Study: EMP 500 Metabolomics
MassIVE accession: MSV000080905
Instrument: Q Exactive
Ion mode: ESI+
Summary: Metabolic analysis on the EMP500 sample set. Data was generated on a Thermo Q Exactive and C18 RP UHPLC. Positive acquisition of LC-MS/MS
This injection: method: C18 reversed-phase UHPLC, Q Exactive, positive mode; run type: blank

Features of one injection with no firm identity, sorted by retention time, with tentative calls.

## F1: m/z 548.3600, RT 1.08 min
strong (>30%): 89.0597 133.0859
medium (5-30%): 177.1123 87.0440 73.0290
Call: Fragments with one fitting formula: 89.0597 C4H9O2+, 87.0440 C4H7O2+, 73.0290 C3H5O2+. Often a marker: 89.0597 (polyethylene glycol unit); isomers are possible.

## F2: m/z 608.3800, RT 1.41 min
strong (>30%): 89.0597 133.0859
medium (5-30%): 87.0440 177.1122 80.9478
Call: Fragments with one fitting formula: 89.0597 C4H9O2+, 87.0440 C4H7O2+. Often a marker: 89.0597 (polyethylene glycol unit); isomers are possible. Tentative formulas, best first: C33H54NO9+, score 0.46.

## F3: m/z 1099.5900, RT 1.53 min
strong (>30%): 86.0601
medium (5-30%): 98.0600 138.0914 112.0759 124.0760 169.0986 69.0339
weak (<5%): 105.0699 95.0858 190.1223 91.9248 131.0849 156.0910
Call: Fragments with one fitting formula: 138.0914 C8H12NO+, 124.0760 C7H10NO+, 112.0759 C6H10NO+, 98.0600 C5H8NO+, 86.0601 C4H8NO+, 69.0339 C4H5O+.

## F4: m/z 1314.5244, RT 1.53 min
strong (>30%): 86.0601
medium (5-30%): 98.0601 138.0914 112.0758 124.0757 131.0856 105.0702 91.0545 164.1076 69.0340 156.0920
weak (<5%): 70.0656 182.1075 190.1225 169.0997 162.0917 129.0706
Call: Fragments with one fitting formula: 164.1076 C10H14NO+, 138.0914 C8H12NO+, 131.0856 C10H11+, 124.0757 C7H10NO+, 112.0758 C6H10NO+, 105.0702 C8H9+, 98.0601 C5H8NO+, 91.0545 C7H7+, 86.0601 C4H8NO+, 69.0340 C4H5O+.

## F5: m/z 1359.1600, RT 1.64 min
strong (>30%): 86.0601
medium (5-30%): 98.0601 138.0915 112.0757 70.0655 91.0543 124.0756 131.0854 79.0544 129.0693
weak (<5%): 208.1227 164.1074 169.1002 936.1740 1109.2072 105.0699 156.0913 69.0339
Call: Fragments with one fitting formula: 138.0915 C8H12NO+, 131.0854 C10H11+, 124.0756 C7H10NO+, 112.0757 C6H10NO+, 98.0601 C5H8NO+, 91.0543 C7H7+, 86.0601 C4H8NO+, 79.0544 C6H7+, 70.0655 C4H8N+.

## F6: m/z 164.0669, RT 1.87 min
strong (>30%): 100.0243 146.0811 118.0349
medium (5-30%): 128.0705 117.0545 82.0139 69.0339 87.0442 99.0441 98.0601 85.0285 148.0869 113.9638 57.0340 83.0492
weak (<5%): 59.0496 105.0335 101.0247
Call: Fragments with one fitting formula: 128.0705 C6H10NO2+, 117.0545 C5H9O3+, 99.0441 C5H7O2+, 98.0601 C5H8NO+, 87.0442 C4H7O2+, 85.0285 C4H5O2+, 83.0492 C5H7O+, 69.0339 C4H5O+, 57.0340 C3H5O+.

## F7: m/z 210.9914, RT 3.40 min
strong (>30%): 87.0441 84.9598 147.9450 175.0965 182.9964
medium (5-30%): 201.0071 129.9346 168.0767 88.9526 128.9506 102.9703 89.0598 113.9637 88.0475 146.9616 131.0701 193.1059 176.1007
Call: Reads as inorganic or metal-containing ion.

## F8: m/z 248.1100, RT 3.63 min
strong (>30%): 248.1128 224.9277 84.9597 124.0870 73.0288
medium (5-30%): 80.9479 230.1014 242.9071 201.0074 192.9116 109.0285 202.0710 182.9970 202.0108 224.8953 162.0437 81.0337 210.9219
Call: Fragments with one fitting formula: 124.0870 C6H10N3+, 81.0337 C5H5O+.
